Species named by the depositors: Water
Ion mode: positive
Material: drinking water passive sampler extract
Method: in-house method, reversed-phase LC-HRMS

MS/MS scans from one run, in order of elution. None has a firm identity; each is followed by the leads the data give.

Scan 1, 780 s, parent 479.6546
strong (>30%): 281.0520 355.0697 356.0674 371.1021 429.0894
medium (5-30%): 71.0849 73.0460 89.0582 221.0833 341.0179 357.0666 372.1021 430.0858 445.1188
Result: Unassigned.

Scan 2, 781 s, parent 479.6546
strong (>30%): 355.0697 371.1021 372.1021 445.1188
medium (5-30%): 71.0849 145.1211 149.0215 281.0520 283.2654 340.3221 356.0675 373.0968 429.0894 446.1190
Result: No annotation.

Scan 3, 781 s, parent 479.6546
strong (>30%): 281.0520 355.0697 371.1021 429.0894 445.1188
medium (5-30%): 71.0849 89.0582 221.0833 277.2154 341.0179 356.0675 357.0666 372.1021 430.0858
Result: Not annotated.

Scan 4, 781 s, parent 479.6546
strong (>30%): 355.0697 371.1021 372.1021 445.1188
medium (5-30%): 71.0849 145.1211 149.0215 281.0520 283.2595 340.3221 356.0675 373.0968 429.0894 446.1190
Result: Unassigned.

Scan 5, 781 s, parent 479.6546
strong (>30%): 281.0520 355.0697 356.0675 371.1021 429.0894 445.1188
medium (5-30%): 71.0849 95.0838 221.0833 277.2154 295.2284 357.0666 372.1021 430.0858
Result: Unassigned.

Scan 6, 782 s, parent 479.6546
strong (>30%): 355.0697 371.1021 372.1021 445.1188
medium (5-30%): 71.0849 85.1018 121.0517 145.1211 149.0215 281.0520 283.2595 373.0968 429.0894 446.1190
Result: Unknown.

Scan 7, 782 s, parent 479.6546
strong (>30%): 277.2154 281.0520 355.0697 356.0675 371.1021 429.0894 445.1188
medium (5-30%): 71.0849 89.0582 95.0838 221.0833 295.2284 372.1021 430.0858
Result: No confident match or formula.

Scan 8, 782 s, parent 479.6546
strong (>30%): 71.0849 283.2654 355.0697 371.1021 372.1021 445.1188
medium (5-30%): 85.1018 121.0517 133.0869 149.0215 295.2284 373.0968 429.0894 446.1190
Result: No annotation.

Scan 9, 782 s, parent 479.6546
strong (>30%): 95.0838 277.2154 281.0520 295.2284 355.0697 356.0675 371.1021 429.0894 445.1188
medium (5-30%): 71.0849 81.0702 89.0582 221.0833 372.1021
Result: Small ions: 81.0702 C6H9+.

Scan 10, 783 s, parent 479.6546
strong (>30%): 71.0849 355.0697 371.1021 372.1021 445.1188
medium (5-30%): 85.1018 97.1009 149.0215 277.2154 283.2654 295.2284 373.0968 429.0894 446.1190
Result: Small ions: 97.1009 C7H13+.

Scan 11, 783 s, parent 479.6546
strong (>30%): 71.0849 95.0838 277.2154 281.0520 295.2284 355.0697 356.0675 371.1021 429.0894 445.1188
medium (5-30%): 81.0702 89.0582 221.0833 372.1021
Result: Small ions: 81.0702 C6H9+.

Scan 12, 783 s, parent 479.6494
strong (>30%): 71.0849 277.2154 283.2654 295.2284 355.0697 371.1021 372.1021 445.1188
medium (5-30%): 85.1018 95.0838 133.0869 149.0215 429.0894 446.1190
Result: No confident match or formula.

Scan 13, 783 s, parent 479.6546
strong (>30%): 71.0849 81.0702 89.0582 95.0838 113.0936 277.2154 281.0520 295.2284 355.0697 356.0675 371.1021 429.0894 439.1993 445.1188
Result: Small ions: 81.0702 C6H9+.

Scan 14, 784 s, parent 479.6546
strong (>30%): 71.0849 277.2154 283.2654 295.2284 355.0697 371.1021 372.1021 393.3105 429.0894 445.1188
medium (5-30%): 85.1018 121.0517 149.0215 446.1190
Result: Reads as siloxane background ion. This scan alone may not settle the call. (p = 0.93)

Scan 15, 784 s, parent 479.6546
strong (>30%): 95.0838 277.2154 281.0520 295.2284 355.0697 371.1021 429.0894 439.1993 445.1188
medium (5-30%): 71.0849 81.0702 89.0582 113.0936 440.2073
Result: Small ions: 81.0702 C6H9+.

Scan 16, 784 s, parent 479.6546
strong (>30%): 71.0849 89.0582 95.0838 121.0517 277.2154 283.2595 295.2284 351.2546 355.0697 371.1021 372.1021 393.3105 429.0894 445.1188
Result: Reads as siloxane background ion. This scan alone may not settle the call. (p = 0.93)

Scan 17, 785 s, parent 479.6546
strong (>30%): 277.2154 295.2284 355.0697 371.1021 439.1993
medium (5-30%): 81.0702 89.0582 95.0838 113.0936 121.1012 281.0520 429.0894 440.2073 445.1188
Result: Small ions: 121.1012 C9H13+, 81.0702 C6H9+.

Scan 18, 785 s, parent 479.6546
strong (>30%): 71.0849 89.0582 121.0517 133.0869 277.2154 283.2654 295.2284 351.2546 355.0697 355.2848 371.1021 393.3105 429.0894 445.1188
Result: Reads as siloxane background ion. This scan alone may not settle the call. (p = 0.93)

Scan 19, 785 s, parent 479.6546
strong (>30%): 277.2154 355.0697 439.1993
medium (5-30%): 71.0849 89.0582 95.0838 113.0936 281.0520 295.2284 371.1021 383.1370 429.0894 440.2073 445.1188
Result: Unknown.

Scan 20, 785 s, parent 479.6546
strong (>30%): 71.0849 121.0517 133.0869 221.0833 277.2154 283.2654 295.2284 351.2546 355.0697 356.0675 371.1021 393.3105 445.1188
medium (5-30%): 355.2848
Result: Reads as siloxane background ion. This scan alone may not settle the call. (p = 0.93)

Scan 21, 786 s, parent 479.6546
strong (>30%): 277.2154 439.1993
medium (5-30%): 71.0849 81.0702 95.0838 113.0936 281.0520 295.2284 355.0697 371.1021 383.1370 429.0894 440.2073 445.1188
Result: Small ions: 81.0702 C6H9+.

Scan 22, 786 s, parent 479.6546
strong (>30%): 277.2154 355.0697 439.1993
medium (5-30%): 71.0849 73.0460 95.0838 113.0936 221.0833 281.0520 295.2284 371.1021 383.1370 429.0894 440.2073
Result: Not annotated.

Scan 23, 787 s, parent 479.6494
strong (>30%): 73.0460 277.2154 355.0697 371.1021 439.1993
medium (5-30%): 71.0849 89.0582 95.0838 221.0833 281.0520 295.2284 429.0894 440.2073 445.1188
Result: Unassigned.

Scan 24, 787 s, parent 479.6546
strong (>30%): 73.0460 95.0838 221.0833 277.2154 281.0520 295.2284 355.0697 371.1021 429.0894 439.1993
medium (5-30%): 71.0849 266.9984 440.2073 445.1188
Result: Unassigned.

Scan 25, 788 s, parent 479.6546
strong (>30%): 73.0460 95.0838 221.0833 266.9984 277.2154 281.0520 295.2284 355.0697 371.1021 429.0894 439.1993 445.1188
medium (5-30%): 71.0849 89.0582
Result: Not annotated.

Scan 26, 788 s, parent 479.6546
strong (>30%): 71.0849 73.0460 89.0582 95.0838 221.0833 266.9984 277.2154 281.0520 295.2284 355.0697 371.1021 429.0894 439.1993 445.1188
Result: Unknown.

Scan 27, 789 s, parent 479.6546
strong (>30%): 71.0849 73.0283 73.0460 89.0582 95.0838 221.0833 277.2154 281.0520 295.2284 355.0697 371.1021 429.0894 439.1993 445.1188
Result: Small ions: 73.0283 C3H5O2+.

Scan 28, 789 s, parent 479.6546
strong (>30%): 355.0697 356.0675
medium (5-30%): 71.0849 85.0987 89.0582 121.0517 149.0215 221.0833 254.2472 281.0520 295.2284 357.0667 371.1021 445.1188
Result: Not annotated.

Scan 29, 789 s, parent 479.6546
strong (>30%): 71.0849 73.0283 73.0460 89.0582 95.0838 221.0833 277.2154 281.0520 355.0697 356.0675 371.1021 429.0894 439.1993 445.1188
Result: Small ions: 73.0283 C3H5O2+.
